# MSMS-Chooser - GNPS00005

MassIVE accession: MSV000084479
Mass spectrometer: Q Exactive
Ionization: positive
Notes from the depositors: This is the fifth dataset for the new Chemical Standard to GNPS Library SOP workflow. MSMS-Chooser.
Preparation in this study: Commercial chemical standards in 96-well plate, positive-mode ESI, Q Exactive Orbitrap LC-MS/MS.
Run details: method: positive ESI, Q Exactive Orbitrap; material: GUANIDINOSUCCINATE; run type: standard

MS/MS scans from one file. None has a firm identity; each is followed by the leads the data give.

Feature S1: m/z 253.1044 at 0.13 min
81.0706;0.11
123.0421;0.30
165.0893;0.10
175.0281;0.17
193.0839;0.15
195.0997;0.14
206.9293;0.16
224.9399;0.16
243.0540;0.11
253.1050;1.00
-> Neutral losses: C2H4O2 to 193.0839. Best ion formula, uncertain: C11H18NaO5+. The call may need more than this one scan.

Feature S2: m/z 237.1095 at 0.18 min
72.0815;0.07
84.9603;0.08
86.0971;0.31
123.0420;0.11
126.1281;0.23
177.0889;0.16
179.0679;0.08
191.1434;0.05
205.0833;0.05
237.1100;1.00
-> Neutral losses: CH4O to 205.0833, C2H4O2 to 177.0889. By mass alone: 72.0815 C4H10N+.

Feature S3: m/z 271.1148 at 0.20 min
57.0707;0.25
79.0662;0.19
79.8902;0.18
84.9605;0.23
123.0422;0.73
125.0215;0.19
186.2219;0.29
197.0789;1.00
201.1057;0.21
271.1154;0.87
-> Not annotated.

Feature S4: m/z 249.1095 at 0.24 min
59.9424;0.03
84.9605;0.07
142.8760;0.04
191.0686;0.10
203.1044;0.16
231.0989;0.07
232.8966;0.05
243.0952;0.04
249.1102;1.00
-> Neutral losses: H2O to 231.0989, CH2O2 to 203.1044. Ion formula C12H18NaO4+; adduct and structure open. Another ion of the same compound would help confirm this.

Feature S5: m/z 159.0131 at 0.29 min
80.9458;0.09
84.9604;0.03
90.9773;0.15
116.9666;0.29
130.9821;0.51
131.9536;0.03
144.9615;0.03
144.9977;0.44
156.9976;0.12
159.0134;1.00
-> Reads as inorganic or metal-containing ion. (p = 0.80)
